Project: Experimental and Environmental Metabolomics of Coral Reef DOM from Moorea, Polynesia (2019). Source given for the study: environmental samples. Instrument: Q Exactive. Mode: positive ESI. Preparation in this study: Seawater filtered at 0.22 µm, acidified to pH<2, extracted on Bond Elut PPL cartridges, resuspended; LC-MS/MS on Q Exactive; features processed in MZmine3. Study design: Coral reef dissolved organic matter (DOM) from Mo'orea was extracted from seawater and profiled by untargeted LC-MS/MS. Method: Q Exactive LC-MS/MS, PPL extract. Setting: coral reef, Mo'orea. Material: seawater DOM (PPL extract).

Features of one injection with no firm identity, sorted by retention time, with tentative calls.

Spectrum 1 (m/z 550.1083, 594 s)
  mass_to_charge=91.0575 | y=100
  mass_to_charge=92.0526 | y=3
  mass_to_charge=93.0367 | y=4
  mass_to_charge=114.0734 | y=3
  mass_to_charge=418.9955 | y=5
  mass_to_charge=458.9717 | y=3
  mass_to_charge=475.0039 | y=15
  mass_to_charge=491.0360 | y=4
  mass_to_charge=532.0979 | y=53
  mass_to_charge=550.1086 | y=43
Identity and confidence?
Precursor loses H2O to 532.0979. Ranked ion formulas (unconfirmed): C17H28NO17S+, score 0.12. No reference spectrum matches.

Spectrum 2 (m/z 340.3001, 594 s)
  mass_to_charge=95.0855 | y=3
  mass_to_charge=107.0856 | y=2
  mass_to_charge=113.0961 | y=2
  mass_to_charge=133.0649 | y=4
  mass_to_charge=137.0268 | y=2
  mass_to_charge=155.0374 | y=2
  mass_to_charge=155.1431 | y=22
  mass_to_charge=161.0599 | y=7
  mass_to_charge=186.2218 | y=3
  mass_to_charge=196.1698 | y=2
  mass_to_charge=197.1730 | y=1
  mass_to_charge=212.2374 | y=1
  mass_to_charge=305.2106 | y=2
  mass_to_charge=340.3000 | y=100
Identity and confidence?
Fragments with one fitting formula: 113.0961 C7H13O+, 107.0856 C8H11+, 95.0855 C7H11+. Formula: undetermined. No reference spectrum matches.

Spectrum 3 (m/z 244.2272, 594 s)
  mass_to_charge=81.0700 | y=22 | label=C6H9+
  mass_to_charge=83.0855 | y=14 | label=C6H11+
  mass_to_charge=85.1013 | y=17 | label=C6H13+
  mass_to_charge=95.0856 | y=44 | label=C7H11+
  mass_to_charge=109.1012 | y=33 | label=C8H13+
  mass_to_charge=123.1165 | y=12 | label=C9H15+
  mass_to_charge=180.1743 | y=15 | label=C12H22N+
  mass_to_charge=183.1741 | y=10 | label=C12H23O+
  mass_to_charge=187.0989 | y=10
  mass_to_charge=226.1807 | y=50
  mass_to_charge=226.2154 | y=31
  mass_to_charge=227.1431 | y=11
  mass_to_charge=227.2005 | y=99 | label=C14H27O2+
  mass_to_charge=244.2263 | y=100 | label=C14H30NO2+ precursor
Annotation?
Tentatively N-lauroylethanolamine, CCCCCCCCCCCC(=O)NCCO or a related isomer (C14H29NO2, [M+H]+). Likely class: Organonitrogen compounds. (p = 0.69)

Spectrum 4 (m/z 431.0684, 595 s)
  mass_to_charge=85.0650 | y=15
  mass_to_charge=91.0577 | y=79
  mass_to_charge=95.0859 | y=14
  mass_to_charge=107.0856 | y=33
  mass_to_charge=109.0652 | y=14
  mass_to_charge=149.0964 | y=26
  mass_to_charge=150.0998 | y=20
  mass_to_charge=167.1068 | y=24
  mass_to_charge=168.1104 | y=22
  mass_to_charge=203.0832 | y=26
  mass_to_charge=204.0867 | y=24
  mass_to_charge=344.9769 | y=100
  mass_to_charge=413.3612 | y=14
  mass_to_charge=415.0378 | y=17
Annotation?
Fragments with one fitting formula: 167.1068 C10H15O2+, 149.0964 C10H13O+, 109.0652 C7H9O+, 107.0856 C8H11+, 95.0859 C7H11+, 85.0650 C5H9O+. Formula: undetermined. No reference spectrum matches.

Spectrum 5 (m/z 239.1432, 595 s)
  mass_to_charge=81.0701 | y=3 | label=C6H9+
  mass_to_charge=95.0492 | y=4 | label=C6H7O+
  mass_to_charge=95.0856 | y=3 | label=C7H11+
  mass_to_charge=105.0336 | y=14 | label=C7H5O+
  mass_to_charge=107.0856 | y=2 | label=C8H11+
  mass_to_charge=113.0598 | y=4
  mass_to_charge=121.1012 | y=3 | label=C9H13+
  mass_to_charge=127.0753 | y=2
  mass_to_charge=161.1327 | y=4
  mass_to_charge=163.0756 | y=12
  mass_to_charge=197.0960 | y=3 | label=C14H13O+
  mass_to_charge=221.1539 | y=2
  mass_to_charge=224.1196 | y=2 | label=C16H16O+•
  mass_to_charge=239.1433 | y=100 | label=C17H19O+ precursor
Best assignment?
Ion formula probably C17H19O+. (p = 0.75)

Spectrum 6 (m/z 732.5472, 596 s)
  mass_to_charge=99.0805 | y=6 | label=C6H11O+
  mass_to_charge=101.0962 | y=4 | label=C6H13O+
  mass_to_charge=115.0754 | y=17 | label=C6H11O2+
  mass_to_charge=117.0911 | y=100 | label=C6H13O2+
  mass_to_charge=175.1331 | y=39 | label=C9H19O3+
  mass_to_charge=233.1750 | y=17 | label=C12H25O4+
  mass_to_charge=291.2167 | y=4
Identity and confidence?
Likely PPG (12), CC(O)COC(C)COC(C)COC(C)COC(C)COC(C)COC(C)COC(C)COC(C)COC(C)COC(C)COC(C)CO (C36H74O13, [M+NH4]+). Likely class: Organooxygen compounds. (p = 0.89).
Ranked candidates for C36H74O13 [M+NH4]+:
  PPG (12), CC(O)COC(C)COC(C)COC(C)COC(C)COC(C)COC(C)COC(C)COC(C)COC(C)COC(C)COC(C)CO, p=89%
  none of these, p=11%

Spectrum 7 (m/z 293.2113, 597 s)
  mass_to_charge=95.0856 | y=25 | label=C7H11+
  mass_to_charge=105.0700 | y=24 | label=C8H9+
  mass_to_charge=107.0858 | y=21 | label=C8H11+
  mass_to_charge=109.1013 | y=23 | label=C8H13+
  mass_to_charge=123.0805 | y=23 | label=C8H11O+
  mass_to_charge=131.0857 | y=77 | label=C10H11+
  mass_to_charge=149.0235 | y=100
  mass_to_charge=203.1066 | y=26
  mass_to_charge=217.1587 | y=31 | label=C15H21O+
  mass_to_charge=251.1433 | y=86
  mass_to_charge=257.1330 | y=23
  mass_to_charge=257.1902 | y=41 | label=C18H25O+
  mass_to_charge=275.2005 | y=54 | label=C18H27O2+
  mass_to_charge=293.2105 | y=41 | label=C18H29O3+ precursor
Annotation?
C18H29O3+; most likely C18H28O3 as [M+H]+. No structure assigned. (p = 0.86)

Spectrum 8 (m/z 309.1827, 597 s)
  mass_to_charge=95.0855 | y=9 | label=C7H11+
  mass_to_charge=98.9842 | y=14 | label=H4O4P+
  mass_to_charge=99.0805 | y=14 | label=C6H11O+
  mass_to_charge=105.0699 | y=8 | label=C8H9+
  mass_to_charge=107.0856 | y=8 | label=C8H11+
  mass_to_charge=131.0857 | y=15 | label=C10H11+
  mass_to_charge=133.0648 | y=26 | label=C9H9O+
  mass_to_charge=139.0155 | y=100 | label=C3H8O4P+
  mass_to_charge=161.0600 | y=9
  mass_to_charge=172.1414 | y=9
  mass_to_charge=197.0574 | y=43 | label=C6H14O5P+
  mass_to_charge=263.1436 | y=13
  mass_to_charge=291.1388 | y=12
  mass_to_charge=291.1952 | y=8
What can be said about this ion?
Ion formula probably C14H30O5P+. (p = 0.59)

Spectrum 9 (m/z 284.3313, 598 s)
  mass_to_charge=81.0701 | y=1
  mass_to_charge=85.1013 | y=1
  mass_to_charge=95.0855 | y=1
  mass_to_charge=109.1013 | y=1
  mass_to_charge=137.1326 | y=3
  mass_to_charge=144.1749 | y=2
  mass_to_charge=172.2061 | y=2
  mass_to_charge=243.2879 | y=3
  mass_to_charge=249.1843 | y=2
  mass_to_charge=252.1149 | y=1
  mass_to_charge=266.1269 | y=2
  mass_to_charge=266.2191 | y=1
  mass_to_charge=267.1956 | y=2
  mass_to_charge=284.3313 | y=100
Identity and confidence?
Composition C19H42N+; not identified further.

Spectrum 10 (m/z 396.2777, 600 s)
  mass_to_charge=81.0701 | y=16 | label=C6H9+
  mass_to_charge=95.0856 | y=16 | label=C7H11+
  mass_to_charge=107.0856 | y=28 | label=C8H11+
  mass_to_charge=109.1013 | y=23 | label=C8H13+
  mass_to_charge=123.1169 | y=21 | label=C9H15+
  mass_to_charge=124.0064 | y=33 | label=C2H6NO3S+
  mass_to_charge=169.1225 | y=23 | label=C10H17O2+
  mass_to_charge=182.1541 | y=24 | label=C11H20NO+
  mass_to_charge=200.1646 | y=17 | label=C11H22NO2+
  mass_to_charge=278.2846 | y=24
  mass_to_charge=360.2571 | y=62 | label=C19H38NO3S+
  mass_to_charge=378.2689 | y=100
  mass_to_charge=378.3164 | y=35
  mass_to_charge=396.2812 | y=34 | label=C19H42NO5S+ precursor
Which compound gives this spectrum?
C19H42NO5S+; most likely C19H41NO5S as [M+H]+. No structure assigned. (p = 0.75)

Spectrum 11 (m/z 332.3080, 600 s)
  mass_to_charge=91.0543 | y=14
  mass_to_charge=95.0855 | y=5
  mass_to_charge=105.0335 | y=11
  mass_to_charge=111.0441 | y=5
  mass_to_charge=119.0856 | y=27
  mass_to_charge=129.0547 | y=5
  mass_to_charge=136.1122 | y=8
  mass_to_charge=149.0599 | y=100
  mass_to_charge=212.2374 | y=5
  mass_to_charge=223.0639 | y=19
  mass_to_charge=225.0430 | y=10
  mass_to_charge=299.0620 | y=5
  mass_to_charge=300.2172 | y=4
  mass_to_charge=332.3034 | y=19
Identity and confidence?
Fragments with one fitting formula: 136.1122 C9H14N+, 119.0856 C9H11+, 111.0441 C6H7O2+, 95.0855 C7H11+, 91.0543 C7H7+. Formula: undetermined. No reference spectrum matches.

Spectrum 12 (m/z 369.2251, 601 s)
  mass_to_charge=81.0701 | y=4
  mass_to_charge=89.0598 | y=31 | label=C4H9O2+
  mass_to_charge=91.0539 | y=4 | label=C7H7+
  mass_to_charge=93.0700 | y=3
  mass_to_charge=95.0854 | y=5 | label=C7H11+
  mass_to_charge=101.0959 | y=3
  mass_to_charge=107.0857 | y=4
  mass_to_charge=109.1012 | y=3
  mass_to_charge=113.0000 | y=5
  mass_to_charge=145.1223 | y=13 | label=C8H17O2+
  mass_to_charge=257.1151 | y=16
  mass_to_charge=324.3262 | y=3
  mass_to_charge=337.1989 | y=100 | label=C17H30NaO5+
  mass_to_charge=369.2259 | y=73 | label=C18H34NaO6+ precursor
Annotation?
C18H34NaO6+; most likely C18H34O6 as [M+Na]+. No structure assigned. (p = 0.72)

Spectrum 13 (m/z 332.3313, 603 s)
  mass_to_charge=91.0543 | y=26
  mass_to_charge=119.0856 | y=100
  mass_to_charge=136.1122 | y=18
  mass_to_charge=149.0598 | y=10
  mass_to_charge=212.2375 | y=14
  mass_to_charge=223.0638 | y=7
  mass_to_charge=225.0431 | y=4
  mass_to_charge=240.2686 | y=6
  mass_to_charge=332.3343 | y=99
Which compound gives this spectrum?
Ranked ion formulas (unconfirmed): C23H42N+, score 0.76. If C23H42N+: assigned ions: 240.2686 C16H34N+, 212.2375 C14H30N+, 136.1122 C9H14N+, 119.0856 C9H11+, 91.0543 C7H7+. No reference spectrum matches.

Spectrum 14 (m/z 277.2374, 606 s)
  mass_to_charge=83.0857 | y=4
  mass_to_charge=85.1013 | y=19 | label=C6H13+
  mass_to_charge=89.0598 | y=100
  mass_to_charge=93.0700 | y=4
  mass_to_charge=105.0700 | y=4 | label=C8H9+
  mass_to_charge=107.0703 | y=5 | label=C4H11O3+
  mass_to_charge=107.0854 | y=5 | label=C8H11+
  mass_to_charge=121.1011 | y=4 | label=C9H13+
  mass_to_charge=133.0860 | y=18
  mass_to_charge=151.0966 | y=34 | label=C6H15O4+
  mass_to_charge=175.0577 | y=8
  mass_to_charge=189.0733 | y=17
  mass_to_charge=203.0889 | y=16
  mass_to_charge=217.1045 | y=7
Best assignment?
Tentatively 2-[2-(2-nonoxyethoxy)ethoxy]ethanol, CCCCCCCCCOCCOCCOCCO (C15H32O4, [M+H]+). Likely class: Organooxygen compounds. (p = 0.70).
Ranked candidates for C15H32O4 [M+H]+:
  2-[2-(2-nonoxyethoxy)ethoxy]ethanol, CCCCCCCCCOCCOCCOCCO, p=70%
  2-[2-[2-(2-methyloctoxy)ethoxy]ethoxy]ethanol, CCCCCCC(C)COCCOCCOCCO, p=3%
  none of these, p=27%

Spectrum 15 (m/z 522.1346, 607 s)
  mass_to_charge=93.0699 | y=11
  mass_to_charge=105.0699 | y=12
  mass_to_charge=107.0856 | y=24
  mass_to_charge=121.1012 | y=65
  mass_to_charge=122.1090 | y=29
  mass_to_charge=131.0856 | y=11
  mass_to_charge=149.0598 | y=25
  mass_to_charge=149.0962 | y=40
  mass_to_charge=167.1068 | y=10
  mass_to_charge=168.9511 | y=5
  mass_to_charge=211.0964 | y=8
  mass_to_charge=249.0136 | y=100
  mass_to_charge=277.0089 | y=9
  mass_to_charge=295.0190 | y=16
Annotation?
Fragments with one fitting formula: 167.1068 C10H15O2+, 149.0962 C10H13O+, 131.0856 C10H11+, 121.1012 C9H13+, 107.0856 C8H11+, 105.0699 C8H9+, 93.0699 C7H9+. Formula: undetermined. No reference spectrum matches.
